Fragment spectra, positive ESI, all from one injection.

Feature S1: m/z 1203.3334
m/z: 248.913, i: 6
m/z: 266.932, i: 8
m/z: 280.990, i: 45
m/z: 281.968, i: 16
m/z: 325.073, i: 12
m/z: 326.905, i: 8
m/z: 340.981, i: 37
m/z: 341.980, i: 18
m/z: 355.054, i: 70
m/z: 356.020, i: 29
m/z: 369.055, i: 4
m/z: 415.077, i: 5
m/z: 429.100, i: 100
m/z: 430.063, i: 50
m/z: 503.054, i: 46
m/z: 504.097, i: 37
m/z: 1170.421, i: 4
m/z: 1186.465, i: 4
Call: Reads as siloxane background ion. This scan alone may not settle the call. (p = 0.93). RT = 4145 s

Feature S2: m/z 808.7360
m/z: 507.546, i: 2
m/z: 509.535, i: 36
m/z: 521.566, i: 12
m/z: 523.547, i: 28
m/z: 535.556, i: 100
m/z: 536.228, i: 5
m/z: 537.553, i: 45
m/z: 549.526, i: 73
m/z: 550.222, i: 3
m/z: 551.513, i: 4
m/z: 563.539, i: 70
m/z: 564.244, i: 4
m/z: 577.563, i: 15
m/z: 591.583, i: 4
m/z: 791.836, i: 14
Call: Composition C50H98NO6+; not identified further. This scan alone may not settle the call. RT = 4175 s

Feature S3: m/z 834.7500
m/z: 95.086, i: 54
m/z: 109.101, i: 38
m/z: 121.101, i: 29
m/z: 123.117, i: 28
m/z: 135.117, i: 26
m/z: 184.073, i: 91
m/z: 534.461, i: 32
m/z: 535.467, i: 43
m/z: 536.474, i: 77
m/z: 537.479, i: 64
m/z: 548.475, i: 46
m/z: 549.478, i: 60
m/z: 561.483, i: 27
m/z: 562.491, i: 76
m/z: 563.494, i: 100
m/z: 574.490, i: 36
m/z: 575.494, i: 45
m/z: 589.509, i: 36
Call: Small ions: 135.117 C10H15+, 123.117 C9H15+, 121.101 C9H13+, 109.101 C8H13+, 95.086 C7H11+. No formula scored well. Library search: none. RT = 4134 s

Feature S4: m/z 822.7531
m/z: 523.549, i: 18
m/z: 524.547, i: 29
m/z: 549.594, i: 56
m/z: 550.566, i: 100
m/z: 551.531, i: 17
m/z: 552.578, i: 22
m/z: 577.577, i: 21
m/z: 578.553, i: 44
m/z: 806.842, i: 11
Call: Tentative composition C51H100NO6+. (p = 0.73). RT = 4201 s.
Peak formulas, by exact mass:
m/z 549.594 C38H77O+
m/z 578.553 C37H72NO3+

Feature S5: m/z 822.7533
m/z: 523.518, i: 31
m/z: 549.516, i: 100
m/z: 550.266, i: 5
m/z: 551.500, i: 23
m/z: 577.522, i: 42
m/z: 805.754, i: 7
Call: Tentative composition C51H100NO6+. This scan alone may not settle the call. RT = 4203 s

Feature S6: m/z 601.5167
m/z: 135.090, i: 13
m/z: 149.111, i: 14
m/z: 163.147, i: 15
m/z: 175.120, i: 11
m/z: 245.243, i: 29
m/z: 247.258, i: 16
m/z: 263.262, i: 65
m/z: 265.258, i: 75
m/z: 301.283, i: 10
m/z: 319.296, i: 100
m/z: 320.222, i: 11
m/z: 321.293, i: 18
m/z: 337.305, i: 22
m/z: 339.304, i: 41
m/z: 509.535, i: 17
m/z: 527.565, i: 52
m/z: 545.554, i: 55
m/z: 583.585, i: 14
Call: Tentative composition C39H69O4+. This scan alone may not settle the call. Some main peaks are unassigned, so the spectrum may be mixed. RT = 4169 s

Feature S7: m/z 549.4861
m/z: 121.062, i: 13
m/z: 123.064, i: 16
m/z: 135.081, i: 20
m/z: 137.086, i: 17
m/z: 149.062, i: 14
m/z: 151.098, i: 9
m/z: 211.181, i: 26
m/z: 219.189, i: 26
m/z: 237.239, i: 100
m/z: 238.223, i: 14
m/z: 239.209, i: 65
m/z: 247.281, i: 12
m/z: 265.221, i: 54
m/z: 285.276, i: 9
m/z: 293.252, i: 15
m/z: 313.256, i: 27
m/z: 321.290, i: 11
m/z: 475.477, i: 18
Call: Composition C35H65O4+; not identified further. This scan alone may not settle the call. RT = 4150 s

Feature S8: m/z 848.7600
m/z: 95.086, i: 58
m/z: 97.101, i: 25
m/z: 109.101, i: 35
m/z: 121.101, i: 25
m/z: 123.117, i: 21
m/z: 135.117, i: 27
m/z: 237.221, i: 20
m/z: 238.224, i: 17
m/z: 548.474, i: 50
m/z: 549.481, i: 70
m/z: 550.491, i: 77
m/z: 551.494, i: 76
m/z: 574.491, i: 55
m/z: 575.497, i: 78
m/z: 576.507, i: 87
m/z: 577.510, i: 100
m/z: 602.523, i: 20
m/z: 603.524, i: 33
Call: Tentative composition C53H100NO6+. The selected precursor is its M+2 isotope peak. RT = 4162 s

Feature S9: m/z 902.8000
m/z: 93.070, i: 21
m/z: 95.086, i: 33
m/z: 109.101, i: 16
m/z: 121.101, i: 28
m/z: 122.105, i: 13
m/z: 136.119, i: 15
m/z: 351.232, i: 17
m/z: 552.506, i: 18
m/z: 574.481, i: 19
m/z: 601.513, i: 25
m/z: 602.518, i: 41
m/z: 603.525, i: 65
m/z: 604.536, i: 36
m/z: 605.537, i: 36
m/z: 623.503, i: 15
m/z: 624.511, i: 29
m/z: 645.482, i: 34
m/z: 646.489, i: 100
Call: Small ions: 121.101 C9H13+, 109.101 C8H13+, 95.086 C7H11+, 93.070 C7H9+. No formula scored well. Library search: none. RT = 4194 s

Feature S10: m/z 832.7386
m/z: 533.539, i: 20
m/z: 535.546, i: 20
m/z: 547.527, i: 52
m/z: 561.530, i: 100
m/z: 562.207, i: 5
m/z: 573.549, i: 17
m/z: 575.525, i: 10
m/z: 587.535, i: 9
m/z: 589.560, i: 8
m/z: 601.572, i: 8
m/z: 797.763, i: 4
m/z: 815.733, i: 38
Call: Tentative composition C52H98NO6+. RT = 4126 s

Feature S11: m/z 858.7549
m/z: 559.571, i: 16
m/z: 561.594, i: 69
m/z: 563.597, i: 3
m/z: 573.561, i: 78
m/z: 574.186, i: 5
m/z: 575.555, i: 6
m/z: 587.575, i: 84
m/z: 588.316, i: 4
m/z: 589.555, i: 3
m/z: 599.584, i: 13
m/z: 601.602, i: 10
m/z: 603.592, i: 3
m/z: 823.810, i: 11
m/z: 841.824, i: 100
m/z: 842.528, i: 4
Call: Composition C54H100NO6+; not identified further. Likely class: Glycerolipids. This scan alone may not settle the call. (p = 0.98). RT = 4135 s.
Peak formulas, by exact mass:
m/z 573.561 C39H73O2+
m/z 587.575 C40H75O2+

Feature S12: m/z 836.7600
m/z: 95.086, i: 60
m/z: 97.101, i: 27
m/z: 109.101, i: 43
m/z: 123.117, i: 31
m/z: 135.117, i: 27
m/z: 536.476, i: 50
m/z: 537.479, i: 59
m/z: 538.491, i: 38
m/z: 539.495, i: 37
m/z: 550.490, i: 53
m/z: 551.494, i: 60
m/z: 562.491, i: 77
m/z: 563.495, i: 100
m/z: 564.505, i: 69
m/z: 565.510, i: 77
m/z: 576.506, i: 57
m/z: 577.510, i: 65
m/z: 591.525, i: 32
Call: Tentative composition C52H100NO6+. The selected precursor is its M+2 isotope peak. RT = 4185 s

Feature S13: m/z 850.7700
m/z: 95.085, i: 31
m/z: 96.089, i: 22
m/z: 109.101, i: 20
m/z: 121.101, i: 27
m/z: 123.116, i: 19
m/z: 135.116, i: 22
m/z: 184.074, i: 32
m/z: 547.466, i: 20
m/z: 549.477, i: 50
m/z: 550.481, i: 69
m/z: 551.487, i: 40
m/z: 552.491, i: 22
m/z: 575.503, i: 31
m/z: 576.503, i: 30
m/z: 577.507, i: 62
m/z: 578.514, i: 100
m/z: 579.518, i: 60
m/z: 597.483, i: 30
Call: Small ions: 135.116 C10H15+, 123.116 C9H15+, 121.101 C9H13+, 109.101 C8H13+, 95.085 C7H11+. No formula scored well. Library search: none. RT = 4155 s

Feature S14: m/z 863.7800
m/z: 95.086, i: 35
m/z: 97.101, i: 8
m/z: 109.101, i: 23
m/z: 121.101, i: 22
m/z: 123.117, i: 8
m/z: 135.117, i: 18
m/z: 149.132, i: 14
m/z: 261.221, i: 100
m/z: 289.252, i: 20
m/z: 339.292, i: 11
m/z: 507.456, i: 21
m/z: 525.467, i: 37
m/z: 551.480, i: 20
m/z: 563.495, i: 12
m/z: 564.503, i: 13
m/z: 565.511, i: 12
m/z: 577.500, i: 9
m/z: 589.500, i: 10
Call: Small ions: 149.132 C11H17+, 135.117 C10H15+, 123.117 C9H15+, 121.101 C9H13+, 109.101 C8H13+, 97.101 C7H13+, 95.086 C7H11+. No formula scored well. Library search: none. RT = 4196 s

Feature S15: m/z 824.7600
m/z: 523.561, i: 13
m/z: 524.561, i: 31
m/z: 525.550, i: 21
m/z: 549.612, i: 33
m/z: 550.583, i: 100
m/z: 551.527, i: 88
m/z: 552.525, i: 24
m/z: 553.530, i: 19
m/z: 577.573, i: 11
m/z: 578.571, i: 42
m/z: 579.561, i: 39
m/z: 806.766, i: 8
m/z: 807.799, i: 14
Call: Tentative composition C51H100NO6+. The selected precursor is its M+2 isotope peak. RT = 4195 s

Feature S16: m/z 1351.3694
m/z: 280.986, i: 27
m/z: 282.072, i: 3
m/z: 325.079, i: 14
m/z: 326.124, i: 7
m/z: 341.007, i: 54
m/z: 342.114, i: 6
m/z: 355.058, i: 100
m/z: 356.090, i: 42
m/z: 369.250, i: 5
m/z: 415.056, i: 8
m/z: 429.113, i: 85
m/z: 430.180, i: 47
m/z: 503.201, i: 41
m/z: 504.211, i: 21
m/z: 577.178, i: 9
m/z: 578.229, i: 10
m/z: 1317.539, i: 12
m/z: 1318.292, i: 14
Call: Reads as siloxane background ion. This scan alone may not settle the call. (p = 0.93). RT = 4206 s

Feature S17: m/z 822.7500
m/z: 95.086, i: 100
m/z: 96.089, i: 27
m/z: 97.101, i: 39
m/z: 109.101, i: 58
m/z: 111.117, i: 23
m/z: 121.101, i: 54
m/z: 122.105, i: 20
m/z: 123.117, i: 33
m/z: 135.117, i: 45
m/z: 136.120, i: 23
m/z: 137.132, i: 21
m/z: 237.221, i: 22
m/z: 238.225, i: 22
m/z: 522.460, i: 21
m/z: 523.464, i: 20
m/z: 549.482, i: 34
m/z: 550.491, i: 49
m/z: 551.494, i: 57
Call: Tentative composition C51H100NO6+. This scan alone may not settle the call. (p = 0.78). RT = 4143 s.
Peak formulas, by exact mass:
m/z 95.086 C7H11+
m/z 97.101 C7H13+
m/z 109.101 C8H13+
m/z 111.117 C8H15+
m/z 121.101 C9H13+
m/z 123.117 C9H15+
m/z 135.117 C10H15+
m/z 137.132 C10H17+
m/z 237.221 C16H29O+

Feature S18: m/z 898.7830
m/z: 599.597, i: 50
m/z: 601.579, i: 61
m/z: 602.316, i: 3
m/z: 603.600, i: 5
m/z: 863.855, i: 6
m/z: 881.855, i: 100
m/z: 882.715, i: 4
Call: Composition C57H104NO6+; not identified further. Likely class: Glycerolipids. This scan alone may not settle the call. (p = 0.98). RT = 4176 s.
Peak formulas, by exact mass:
m/z 599.597 C38H79O4+
m/z 601.579 C37H77O5+

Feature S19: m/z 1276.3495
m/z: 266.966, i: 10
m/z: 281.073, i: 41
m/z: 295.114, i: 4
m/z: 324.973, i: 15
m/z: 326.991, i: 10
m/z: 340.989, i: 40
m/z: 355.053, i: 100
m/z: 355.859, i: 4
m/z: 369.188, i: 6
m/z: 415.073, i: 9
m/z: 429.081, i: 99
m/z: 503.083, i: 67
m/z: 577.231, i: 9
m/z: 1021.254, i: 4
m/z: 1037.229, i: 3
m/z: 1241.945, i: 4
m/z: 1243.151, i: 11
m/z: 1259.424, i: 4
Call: Reads as siloxane background ion. This scan alone may not settle the call. (p = 0.93). RT = 4177 s

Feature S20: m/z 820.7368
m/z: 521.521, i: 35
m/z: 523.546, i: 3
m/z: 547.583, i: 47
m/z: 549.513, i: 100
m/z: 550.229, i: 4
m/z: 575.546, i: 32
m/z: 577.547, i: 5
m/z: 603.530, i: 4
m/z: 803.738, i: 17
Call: Tentative composition C51H98NO6+. This scan alone may not settle the call. (p = 0.69). RT = 4149 s.
Peak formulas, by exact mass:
m/z 547.583 C38H75O+
m/z 803.738 C51H97NO5+•

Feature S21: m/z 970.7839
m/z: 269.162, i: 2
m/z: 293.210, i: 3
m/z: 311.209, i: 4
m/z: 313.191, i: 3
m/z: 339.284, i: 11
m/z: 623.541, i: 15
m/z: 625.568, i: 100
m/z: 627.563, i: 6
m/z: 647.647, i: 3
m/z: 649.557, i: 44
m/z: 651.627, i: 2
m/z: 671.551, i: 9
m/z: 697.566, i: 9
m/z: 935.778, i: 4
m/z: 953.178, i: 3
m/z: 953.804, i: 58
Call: Tentative composition C63H104NO6+. (p = 0.88). RT = 4130 s.
Peak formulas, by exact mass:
m/z 623.541 C42H71O3+
m/z 649.557 C44H73O3+

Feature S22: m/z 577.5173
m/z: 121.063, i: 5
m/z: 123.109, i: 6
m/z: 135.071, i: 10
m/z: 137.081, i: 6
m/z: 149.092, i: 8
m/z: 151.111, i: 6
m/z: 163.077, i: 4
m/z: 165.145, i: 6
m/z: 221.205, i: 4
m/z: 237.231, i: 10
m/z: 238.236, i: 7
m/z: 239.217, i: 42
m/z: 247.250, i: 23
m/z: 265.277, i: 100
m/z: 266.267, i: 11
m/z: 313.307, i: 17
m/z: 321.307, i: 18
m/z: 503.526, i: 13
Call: Composition C37H69O4+; not identified further. This scan alone may not settle the call. RT = 4202 s

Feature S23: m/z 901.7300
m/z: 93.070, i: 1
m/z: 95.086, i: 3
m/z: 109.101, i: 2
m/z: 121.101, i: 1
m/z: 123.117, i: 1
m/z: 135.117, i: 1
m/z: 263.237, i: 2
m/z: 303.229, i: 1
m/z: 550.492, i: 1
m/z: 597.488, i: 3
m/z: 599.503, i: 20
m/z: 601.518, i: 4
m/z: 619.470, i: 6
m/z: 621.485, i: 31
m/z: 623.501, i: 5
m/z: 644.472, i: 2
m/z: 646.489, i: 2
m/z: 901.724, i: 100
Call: Tentative composition C57H98NaO6+. RT = 4133 s.
Peak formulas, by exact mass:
m/z 95.086 C7H11+
m/z 109.101 C8H13+
m/z 121.101 C9H13+
m/z 123.117 C9H15+
m/z 135.117 C10H15+
m/z 263.237 C18H31O+
m/z 303.229 C18H32NaO2+
m/z 901.724 precursor

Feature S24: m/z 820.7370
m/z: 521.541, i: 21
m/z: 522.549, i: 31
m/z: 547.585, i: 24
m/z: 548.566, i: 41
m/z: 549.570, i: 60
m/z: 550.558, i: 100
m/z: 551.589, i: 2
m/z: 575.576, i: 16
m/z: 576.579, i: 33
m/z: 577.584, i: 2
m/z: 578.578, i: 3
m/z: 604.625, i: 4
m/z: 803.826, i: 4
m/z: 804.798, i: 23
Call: Composition C51H98NO6+; not identified further. This scan alone may not settle the call. RT = 4147 s

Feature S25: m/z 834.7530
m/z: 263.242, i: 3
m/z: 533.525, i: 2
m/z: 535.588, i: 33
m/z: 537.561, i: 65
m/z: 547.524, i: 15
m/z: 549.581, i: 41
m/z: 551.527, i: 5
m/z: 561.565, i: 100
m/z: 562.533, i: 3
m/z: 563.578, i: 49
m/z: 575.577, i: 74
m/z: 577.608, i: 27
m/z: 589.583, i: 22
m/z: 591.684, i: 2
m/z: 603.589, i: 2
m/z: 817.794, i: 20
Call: Tentative composition C52H100NO6+. RT = 4193 s

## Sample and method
Source: Mus musculus
Mass spectrometer: LTQ Orbitrap Velos
Run details: material: lung; method: lipidomics LC-MS/MS positive mode, LTQ Orbitrap Velos; time: 4 days; treatment: mock infection (PBS)
Dataset: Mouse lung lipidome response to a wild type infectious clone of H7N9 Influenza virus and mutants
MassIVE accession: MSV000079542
